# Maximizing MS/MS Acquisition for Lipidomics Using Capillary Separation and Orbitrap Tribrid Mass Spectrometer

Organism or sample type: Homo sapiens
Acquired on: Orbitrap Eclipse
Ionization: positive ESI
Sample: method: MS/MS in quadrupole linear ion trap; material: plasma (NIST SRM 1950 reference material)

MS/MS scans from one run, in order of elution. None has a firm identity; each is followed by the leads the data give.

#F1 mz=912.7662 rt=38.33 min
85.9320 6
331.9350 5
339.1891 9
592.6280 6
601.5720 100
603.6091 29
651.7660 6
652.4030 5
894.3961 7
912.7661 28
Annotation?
Tentative composition C57H102NO7+. Another ion of the same compound would help confirm this.

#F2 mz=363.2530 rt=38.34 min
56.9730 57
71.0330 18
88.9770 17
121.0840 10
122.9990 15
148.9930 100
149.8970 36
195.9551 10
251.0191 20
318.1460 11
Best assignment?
Tentative composition C22H35O4+. Some main peaks are unassigned, so the spectrum may be mixed.

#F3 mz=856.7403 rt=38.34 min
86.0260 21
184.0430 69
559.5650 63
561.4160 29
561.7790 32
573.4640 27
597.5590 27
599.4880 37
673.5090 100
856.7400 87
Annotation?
Tentative composition C54H98NO6+. Some main peaks are unassigned, so the spectrum may be mixed.

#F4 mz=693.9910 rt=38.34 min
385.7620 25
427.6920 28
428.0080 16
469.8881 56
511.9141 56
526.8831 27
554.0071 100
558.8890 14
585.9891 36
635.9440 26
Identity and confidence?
Reads as inorganic or metal-containing ion.

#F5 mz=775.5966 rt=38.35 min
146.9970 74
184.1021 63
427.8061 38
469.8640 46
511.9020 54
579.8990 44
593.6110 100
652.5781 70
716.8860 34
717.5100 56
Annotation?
Likely the lipid PC 34:2 (C42H80NO8P, [M+NH4]+). Some main peaks are unassigned, so the spectrum may be mixed.

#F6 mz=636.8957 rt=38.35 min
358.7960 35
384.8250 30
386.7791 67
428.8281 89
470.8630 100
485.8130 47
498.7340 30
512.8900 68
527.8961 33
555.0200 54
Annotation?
Reads as inorganic or metal-containing ion.

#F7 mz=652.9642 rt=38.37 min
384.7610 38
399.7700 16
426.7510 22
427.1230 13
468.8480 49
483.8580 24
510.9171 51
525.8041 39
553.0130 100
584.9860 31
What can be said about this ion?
Reads as inorganic or metal-containing ion.

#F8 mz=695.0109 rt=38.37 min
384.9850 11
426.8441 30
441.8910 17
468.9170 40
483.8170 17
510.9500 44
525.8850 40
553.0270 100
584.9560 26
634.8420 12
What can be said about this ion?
Reads as inorganic or metal-containing ion.

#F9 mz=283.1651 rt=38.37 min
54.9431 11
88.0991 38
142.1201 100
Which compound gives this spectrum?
Tentative composition C14H23N2O4+. A better scan would help confirm this. Some main peaks are unassigned, so the spectrum may be mixed.

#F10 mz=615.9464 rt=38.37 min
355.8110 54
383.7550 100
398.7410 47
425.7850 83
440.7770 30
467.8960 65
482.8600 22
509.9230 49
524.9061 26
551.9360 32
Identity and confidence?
Reads as inorganic or metal-containing ion.

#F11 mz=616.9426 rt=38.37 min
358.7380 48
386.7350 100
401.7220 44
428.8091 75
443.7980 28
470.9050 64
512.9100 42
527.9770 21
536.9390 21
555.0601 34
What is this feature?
Reads as inorganic or metal-containing ion.

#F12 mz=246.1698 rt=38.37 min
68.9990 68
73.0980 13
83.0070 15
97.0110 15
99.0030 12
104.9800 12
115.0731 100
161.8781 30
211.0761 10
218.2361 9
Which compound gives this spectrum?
Tentative composition C12H24NO4+. Some main peaks are unassigned, so the spectrum may be mixed.

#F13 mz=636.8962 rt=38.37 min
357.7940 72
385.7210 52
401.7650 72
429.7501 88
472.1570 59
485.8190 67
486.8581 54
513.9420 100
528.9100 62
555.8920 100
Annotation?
Reads as inorganic or metal-containing ion.

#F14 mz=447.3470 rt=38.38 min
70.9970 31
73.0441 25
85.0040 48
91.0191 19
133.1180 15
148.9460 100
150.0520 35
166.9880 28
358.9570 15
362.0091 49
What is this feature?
Tentative composition C28H47O4+. Some main peaks are unassigned, so the spectrum may be mixed.

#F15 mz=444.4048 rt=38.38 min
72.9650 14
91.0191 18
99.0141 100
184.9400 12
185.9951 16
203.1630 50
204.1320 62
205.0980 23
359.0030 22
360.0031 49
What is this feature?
Tentative composition C26H54NO4+. Some main peaks are unassigned, so the spectrum may be mixed.

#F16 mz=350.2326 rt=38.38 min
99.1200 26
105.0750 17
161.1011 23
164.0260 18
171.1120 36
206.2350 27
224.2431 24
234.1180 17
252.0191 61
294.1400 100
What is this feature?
Tentative composition C20H32NO4+. Some main peaks are unassigned, so the spectrum may be mixed.

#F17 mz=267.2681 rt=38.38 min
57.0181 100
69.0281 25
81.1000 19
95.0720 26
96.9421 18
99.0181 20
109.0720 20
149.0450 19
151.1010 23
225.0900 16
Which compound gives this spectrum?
No confident match or formula.

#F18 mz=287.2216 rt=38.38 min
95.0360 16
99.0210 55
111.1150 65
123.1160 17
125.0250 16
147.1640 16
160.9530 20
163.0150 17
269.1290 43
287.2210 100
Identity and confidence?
Tentative composition C16H31O4+. Some main peaks are unassigned, so the spectrum may be mixed.

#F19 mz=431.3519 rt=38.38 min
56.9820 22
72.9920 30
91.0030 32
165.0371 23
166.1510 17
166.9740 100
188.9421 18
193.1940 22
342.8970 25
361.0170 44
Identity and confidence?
Tentative composition C28H47O3+. Some main peaks are unassigned, so the spectrum may be mixed.

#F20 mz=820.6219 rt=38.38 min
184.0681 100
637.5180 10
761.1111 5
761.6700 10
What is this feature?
Tentative composition C48H87NO7P+. Some main peaks are unassigned, so the spectrum may be mixed.

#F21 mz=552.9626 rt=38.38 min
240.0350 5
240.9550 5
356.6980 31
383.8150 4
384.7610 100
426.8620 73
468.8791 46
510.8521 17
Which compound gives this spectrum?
Reads as inorganic or metal-containing ion.

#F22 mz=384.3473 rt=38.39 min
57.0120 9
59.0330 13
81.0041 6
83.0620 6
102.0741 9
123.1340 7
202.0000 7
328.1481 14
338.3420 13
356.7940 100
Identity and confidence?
Tentative composition C23H46NO3+. Some main peaks are unassigned, so the spectrum may be mixed.

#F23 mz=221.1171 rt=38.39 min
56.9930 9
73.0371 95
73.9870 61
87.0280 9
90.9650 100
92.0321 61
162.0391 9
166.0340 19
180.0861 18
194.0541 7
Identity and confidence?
Tentative composition C13H17O3+. Possibly formed in the source. Some main peaks are unassigned, so the spectrum may be mixed.

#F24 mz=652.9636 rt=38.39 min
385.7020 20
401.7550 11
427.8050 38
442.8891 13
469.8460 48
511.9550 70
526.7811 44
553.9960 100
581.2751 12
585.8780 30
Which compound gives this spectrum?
Reads as inorganic or metal-containing ion.

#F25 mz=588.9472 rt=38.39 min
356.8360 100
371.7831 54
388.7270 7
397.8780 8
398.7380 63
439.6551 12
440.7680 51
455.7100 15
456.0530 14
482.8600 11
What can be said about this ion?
Reads as inorganic or metal-containing ion.

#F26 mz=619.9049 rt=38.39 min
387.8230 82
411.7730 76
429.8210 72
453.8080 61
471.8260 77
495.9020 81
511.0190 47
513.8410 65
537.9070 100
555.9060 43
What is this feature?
Reads as inorganic or metal-containing ion.

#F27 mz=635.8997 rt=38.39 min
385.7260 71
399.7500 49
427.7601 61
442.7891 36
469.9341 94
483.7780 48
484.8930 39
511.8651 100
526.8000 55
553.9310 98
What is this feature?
Reads as inorganic or metal-containing ion.

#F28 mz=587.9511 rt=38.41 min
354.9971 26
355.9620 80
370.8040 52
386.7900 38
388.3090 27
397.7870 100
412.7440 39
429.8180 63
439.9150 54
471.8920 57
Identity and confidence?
Reads as inorganic or metal-containing ion.

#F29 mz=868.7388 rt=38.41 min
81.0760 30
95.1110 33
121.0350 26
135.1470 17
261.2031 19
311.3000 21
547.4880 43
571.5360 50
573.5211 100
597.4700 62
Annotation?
Tentative composition C55H98NO6+.

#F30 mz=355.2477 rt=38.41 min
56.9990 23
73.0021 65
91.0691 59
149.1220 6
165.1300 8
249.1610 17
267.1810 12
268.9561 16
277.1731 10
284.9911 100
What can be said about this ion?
Tentative composition C20H35O5+. Another ion of the same compound would help confirm this. Some main peaks are unassigned, so the spectrum may be mixed.

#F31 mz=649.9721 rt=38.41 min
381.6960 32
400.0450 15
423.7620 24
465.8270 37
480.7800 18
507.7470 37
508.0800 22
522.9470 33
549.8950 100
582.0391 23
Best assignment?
Reads as inorganic or metal-containing ion.

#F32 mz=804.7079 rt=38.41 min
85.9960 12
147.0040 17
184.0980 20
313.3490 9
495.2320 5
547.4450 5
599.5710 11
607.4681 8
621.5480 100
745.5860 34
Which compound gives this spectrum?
Tentative composition C50H94NO6+. A better scan would help confirm this.

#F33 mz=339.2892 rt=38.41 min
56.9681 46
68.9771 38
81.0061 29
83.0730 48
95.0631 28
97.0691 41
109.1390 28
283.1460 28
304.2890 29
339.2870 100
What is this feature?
No annotation.

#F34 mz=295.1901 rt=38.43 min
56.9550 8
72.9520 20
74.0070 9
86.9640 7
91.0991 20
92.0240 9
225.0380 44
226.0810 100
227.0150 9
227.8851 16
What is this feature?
Reads as siloxane background ion. A better scan would help confirm this.
